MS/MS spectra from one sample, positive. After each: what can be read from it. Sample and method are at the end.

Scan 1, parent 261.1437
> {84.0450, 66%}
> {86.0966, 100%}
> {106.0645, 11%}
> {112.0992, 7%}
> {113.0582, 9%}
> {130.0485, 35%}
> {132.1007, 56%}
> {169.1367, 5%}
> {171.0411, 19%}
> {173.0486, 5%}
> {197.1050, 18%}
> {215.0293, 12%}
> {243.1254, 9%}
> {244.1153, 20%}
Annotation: Likely formula C11H20N2O5 ([M+H]+, ion C11H21N2O5+). This scan alone may not settle the call. Confidence 0.75. tR 33.6 min.
Peak assignments: 84.0450 C4H6NO+; 86.0966 C5H12N+; 106.0645 C7H8N+; 197.1050 C10H15NO3+•
Chance of each structure for C11H20N2O5 [M+H]+: 31% gamma-Glutamylleucine, CC(C)CC(NC(=O)CCC(N)C(=O)O)C(=O)O; 13% gamma-Glu-Ile, CCC(C)C(NC(=O)CCC(N)C(=O)O)C(=O)O; 4% Glu-Leu, CC(C)CC(NC(=O)C(N)CCC(=O)O)C(=O)O; 52% not listed

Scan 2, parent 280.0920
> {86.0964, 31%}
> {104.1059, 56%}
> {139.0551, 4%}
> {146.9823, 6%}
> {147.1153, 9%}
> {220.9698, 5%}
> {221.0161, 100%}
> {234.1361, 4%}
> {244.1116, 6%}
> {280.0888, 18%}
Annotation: Composition C8H20NNaO6P+; not identified further. Another ion of the same compound would help confirm this. tR 34.1 min.

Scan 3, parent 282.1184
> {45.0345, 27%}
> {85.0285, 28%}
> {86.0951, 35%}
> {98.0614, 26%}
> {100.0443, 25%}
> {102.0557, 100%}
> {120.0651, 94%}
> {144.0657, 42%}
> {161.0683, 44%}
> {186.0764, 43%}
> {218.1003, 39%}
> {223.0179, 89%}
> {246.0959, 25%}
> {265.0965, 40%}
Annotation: Best ion formula, uncertain: C10H20NO8+. tR 35.3 min.

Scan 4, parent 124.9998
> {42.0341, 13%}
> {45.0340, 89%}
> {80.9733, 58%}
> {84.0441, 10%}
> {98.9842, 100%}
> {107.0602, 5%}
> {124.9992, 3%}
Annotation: Likely formula C2H5O4P ([M+H]+, ion C2H6O4P+). Confidence 0.74. tR 34.2 min.
Peak assignments: 45.0340 C2H5O+; 80.9733 H2O3P+; 98.9842 H4O4P+; 124.9992 precursor
Chance of each structure: 39% O=P1(O)OCCO1 as [M+H]+; 8% 2-Hydroxyethyl phosphate, O=P(O)(O)OCCO as [M+H-H2O]+; 53% not listed

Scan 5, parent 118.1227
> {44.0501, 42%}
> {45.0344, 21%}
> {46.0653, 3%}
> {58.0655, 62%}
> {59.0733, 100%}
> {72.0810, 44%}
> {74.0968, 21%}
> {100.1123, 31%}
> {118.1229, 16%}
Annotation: [M+H]+ of C6H15NO, probably N,N-Diethylethanolamine, CCN(CC)CCO. Likely class: Organonitrogen compounds. Confidence 0.80. tR 34.2 min.
Peak assignments: 44.0501 C2H6N+; 45.0344 C2H5O+; 58.0655 C3H8N+; 72.0810 C4H10N+; 74.0968 C4H12N+; 100.1123 C6H14N+; 118.1229 precursor
Chance of each structure for C6H15NO [M+H]+: 80% N,N-Diethylethanolamine, CCN(CC)CCO; 20% not listed

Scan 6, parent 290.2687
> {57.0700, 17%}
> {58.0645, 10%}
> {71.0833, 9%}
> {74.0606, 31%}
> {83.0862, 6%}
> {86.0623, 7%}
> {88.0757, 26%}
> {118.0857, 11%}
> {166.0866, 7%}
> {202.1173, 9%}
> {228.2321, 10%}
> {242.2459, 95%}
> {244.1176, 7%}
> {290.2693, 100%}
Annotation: Composition C16H36NO3+; not identified further. Likely class: Organonitrogen compounds. This scan alone may not settle the call. Confidence 0.97. tR 34.5 min.
Peak assignments: 57.0700 C4H9+; 58.0645 C3H8N+; 74.0606 C3H8NO+; 83.0862 C6H11+; 88.0757 C4H10NO+; 118.0857 C5H12NO2+; 228.2321 C14H30NO+; 290.2693 precursor

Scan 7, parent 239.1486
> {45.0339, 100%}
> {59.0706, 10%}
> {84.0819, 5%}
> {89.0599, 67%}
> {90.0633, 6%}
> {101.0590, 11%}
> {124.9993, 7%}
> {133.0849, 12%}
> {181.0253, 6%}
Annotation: Likely pentaethylene glycol, OCCOCCOCCOCCOCCO or a close isomer (C10H22O6, [M+H]+). Likely class: Organooxygen compounds. Confidence 0.78. tR 34.7 min.
Peak assignments: 45.0339 C2H5O+; 89.0599 C4H9O2+; 101.0590 C5H9O2+; 133.0849 C6H13O3+
Chance of each structure for C10H22O6 [M+H]+: 37% pentaethylene glycol, OCCOCCOCCOCCOCCO; 63% not listed

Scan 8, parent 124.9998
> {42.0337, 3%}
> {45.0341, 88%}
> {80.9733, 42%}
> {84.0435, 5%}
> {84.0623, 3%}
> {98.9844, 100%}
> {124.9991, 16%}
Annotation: Likely formula C2H5O4P ([M+H]+, ion C2H6O4P+). Confidence 0.74. tR 34.8 min.
Peak assignments: 45.0341 C2H5O+; 80.9733 H2O3P+; 98.9844 H4O4P+; 124.9991 precursor
Chance of each structure: 39% O=P1(O)OCCO1 as [M+H]+; 8% 2-Hydroxyethyl phosphate, O=P(O)(O)OCCO as [M+H-H2O]+; 53% not listed

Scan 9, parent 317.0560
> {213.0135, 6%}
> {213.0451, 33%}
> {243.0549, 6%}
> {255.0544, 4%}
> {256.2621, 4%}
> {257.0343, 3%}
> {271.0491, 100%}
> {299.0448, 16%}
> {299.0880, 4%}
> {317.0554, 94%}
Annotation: Neutral losses: H2O to 299.0448, CH2O2 to 271.0491. Tentative formulas, best first: C10H13N4O6S+ (73% of fragment height). tR 34.9 min.

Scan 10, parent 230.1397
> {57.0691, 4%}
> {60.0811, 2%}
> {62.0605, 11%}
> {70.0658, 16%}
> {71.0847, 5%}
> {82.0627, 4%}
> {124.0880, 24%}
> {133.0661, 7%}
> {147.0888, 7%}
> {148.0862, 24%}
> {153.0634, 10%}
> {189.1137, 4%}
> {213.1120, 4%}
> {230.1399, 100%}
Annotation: Composition C12H16N5+; not identified further. This scan alone may not settle the call. tR 34.3 min.

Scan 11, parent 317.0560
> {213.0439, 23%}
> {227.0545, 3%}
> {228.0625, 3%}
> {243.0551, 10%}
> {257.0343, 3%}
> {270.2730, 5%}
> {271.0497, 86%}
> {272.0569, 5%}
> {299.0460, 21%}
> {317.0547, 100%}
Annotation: Neutral losses: H2O to 299.0460, CH2O2 to 271.0497, C2H2O3 to 243.0551. Tentative formulas, best first: C10H13N4O6S+ (66% of fragment height). tR 33.9 min.

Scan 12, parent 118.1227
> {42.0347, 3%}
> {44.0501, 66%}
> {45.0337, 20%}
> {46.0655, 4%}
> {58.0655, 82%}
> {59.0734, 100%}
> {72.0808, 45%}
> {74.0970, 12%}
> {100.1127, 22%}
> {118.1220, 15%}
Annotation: [M+H]+ of C6H15NO, probably N,N-Diethylethanolamine, CCN(CC)CCO. Confidence 0.80. tR 33.7 min.
Peak assignments: 44.0501 C2H6N+; 45.0337 C2H5O+; 58.0655 C3H8N+; 72.0808 C4H10N+; 74.0970 C4H12N+; 100.1127 C6H14N+; 118.1220 precursor
Chance of each structure for C6H15NO [M+H]+: 80% N,N-Diethylethanolamine, CCN(CC)CCO; 20% not listed

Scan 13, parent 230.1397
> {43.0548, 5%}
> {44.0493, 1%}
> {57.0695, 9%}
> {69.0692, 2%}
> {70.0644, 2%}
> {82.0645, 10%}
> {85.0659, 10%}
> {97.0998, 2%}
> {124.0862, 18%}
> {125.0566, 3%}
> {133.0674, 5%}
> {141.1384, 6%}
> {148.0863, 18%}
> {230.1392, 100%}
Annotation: Composition C12H16N5+; not identified further. This scan alone may not settle the call. Confidence 0.91. tR 35.0 min.
Peak assignments: 43.0548 C3H7+; 44.0493 C2H6N+; 57.0695 C4H9+; 69.0692 C5H9+; 70.0644 C4H8N+; 82.0645 C5H8N+; 124.0862 C6H10N3+; 148.0863 C8H10N3+; 230.1392 precursor

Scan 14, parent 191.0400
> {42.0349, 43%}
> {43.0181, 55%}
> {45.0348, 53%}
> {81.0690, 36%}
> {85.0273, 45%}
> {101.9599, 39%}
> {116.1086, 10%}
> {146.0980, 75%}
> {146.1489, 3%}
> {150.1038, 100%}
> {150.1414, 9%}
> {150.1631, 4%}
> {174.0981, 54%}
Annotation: No annotation. tR 33.6 min.

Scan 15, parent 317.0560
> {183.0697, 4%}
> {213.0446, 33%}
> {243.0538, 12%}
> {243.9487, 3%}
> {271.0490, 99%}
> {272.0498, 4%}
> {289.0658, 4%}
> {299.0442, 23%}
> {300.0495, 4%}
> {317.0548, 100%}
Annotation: Neutral losses: H2O to 299.0442, CH2O2 to 271.0490. Tentative formulas, best first: C10H13N4O6S+ (68% of fragment height). tR 34.4 min.

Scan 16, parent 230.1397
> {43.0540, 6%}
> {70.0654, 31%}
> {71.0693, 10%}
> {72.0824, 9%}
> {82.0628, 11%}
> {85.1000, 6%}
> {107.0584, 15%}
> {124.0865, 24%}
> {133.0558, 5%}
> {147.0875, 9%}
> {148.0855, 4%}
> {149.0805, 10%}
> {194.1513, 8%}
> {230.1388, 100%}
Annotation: Composition C12H16N5+; not identified further. This scan alone may not settle the call. tR 33.7 min.

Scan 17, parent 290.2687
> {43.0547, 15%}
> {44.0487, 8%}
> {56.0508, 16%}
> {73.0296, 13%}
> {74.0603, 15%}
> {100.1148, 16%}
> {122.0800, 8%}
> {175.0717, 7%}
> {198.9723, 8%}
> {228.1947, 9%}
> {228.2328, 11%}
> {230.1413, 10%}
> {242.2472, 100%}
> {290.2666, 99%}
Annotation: Tentative formulas, best first: C16H36NO3+ (48% of fragment height). If C16H36NO3+: main product ions: 242.2472 C15H32NO+, 228.2328 C14H30NO+, 228.1947 C13H26NO2+, 74.0603 C3H8NO+, 44.0487 C2H6N+, 43.0547 C3H7+. tR 33.9 min.

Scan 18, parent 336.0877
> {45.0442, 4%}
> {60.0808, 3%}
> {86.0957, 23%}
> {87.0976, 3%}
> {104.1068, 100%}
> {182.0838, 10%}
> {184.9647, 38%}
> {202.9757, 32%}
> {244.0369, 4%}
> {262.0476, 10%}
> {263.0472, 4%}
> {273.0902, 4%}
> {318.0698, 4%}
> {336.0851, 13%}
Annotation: Low-mass fragments fit 104.1068 C5H14NO+, 86.0957 C5H12N+. tR 35.0 min.

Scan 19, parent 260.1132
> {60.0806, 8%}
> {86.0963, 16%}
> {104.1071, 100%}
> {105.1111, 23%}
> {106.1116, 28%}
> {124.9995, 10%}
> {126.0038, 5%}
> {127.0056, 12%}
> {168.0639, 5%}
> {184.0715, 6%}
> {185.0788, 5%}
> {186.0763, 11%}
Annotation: Tentative formulas, best first: C11H18NO6+ (44% of fragment height). The first would be C11H17NO6 as [M+H]+. If C11H18NO6+: main product ions: 186.0763 C8H12NO4+, 104.1071 C5H14NO+, 86.0963 C5H12N+, 60.0806 C3H10N+. tR 34.7 min.

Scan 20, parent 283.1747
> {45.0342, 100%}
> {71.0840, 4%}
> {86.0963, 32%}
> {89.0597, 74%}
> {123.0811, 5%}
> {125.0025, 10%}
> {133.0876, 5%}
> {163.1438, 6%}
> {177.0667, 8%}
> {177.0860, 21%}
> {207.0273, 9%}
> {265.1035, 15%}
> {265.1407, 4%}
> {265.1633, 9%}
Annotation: Low-mass fragments fit 163.1438 C7H19N2O2+, 123.0811 C8H11O+, 89.0597 C4H9O2+, 86.0963 C5H12N+, 45.0342 C2H5O+. tR 34.1 min.

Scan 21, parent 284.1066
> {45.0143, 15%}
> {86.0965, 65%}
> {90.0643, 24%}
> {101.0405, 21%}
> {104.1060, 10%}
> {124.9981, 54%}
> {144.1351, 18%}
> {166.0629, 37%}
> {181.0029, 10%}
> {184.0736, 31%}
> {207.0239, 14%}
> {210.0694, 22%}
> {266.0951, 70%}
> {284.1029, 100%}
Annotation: Neutral losses: H2O to 266.0951. Tentative formulas, best first: C12H18N3O3S+ (53% of fragment height). The first would be C12H17N3O3S as [M+H]+. If C12H18N3O3S+: assigned ions: 266.0951 C12H16N3O2S+, 210.0694 C9H12N3OS+, 124.9981 C4HN2O3+, 104.1060 C5H14NO+, 86.0965 C5H12N+. tR 34.8 min.

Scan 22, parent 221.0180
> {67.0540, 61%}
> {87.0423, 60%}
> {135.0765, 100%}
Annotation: Best ion formula, uncertain: C5H11NaO6P+. Possibly formed in the source. tR 34.4 min.

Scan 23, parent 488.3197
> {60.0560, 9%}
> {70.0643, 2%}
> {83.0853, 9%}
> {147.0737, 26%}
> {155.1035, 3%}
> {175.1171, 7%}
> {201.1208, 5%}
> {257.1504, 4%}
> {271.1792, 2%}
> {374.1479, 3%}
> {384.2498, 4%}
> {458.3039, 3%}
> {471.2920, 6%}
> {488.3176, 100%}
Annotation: Best ion formula, uncertain: C21H42N7O6+. This scan alone may not settle the call. Confidence 0.76. tR 33.6 min.
Peak assignments: 70.0643 C4H8N+; 83.0853 C6H11+; 471.2920 C21H39N6O6+; 488.3176 precursor

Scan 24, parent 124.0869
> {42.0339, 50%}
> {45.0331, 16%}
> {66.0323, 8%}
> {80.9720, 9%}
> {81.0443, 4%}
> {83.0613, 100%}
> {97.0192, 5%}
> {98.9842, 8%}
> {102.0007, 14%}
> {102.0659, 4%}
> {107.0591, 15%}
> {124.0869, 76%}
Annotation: Composition C6H10N3+; not identified further. tR 34.7 min.

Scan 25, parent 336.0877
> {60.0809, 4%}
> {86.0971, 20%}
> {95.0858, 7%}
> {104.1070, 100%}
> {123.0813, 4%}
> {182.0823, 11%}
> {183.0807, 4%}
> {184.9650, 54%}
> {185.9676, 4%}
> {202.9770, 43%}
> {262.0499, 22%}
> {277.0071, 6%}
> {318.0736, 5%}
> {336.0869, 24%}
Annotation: Low-mass fragments fit 104.1070 C5H14NO+, 95.0858 C7H11+, 86.0971 C5H12N+. tR 34.4 min.

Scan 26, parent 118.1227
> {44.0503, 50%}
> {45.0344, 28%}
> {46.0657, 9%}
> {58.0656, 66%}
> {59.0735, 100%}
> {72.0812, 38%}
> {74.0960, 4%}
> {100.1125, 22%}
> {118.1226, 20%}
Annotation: [M+H]+ of C6H15NO, probably N,N-Diethylethanolamine, CCN(CC)CCO. Likely class: Organonitrogen compounds. Confidence 0.80. tR 34.8 min.
Peak assignments: 44.0503 C2H6N+; 45.0344 C2H5O+; 46.0657 C2H8N+; 58.0656 C3H8N+; 72.0812 C4H10N+; 74.0960 C4H12N+; 100.1125 C6H14N+; 118.1226 precursor
Chance of each structure for C6H15NO [M+H]+: 80% N,N-Diethylethanolamine, CCN(CC)CCO; 20% not listed

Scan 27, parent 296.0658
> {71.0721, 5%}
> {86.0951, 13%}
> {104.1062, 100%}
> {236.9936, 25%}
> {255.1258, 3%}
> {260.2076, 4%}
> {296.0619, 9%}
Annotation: [M+K]+ of C8H20NO6P, probably Glycero-3-phosphocholine, C[N+](C)(C)CCOP(=O)([O-])OCC(O)CO. Another ion of the same compound would help confirm this. Confidence 0.76. tR 34.8 min.
Peak assignments: 104.1062 C5H14NO+ choline

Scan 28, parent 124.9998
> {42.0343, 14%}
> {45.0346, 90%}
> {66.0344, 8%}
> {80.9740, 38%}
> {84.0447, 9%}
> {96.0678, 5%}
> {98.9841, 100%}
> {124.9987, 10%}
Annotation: Best ion formula, uncertain: C2H6O4P+. Possibly formed in the source. Confidence 0.79. tR 35.3 min.
Peak assignments: 80.9740 H2O3P+; 98.9841 H4O4P+; 124.9987 precursor

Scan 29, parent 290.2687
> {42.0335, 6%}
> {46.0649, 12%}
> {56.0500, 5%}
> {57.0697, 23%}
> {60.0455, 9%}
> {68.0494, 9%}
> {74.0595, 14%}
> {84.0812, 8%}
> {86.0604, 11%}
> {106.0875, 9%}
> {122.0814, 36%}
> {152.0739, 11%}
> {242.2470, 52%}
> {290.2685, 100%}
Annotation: Best ion formula, uncertain: C16H36NO3+. Confidence 0.87. tR 35.1 min.
Peak assignments: 42.0335 C2H4N+; 46.0649 C2H8N+; 56.0500 C3H6N+; 57.0697 C4H9+; 68.0494 C4H6N+; 74.0595 C3H8NO+; 84.0812 C5H10N+; 86.0604 C4H8NO+; 122.0814 C4H12NO3+; 242.2470 C15H32NO+; 290.2685 precursor

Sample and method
Organism: Homo sapiens
Instrument: 6545 Q-TOF LC/MS
Dose: 12 uL injection
Dataset: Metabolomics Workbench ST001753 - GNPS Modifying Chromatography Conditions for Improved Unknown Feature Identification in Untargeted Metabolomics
Keywords: GNPS
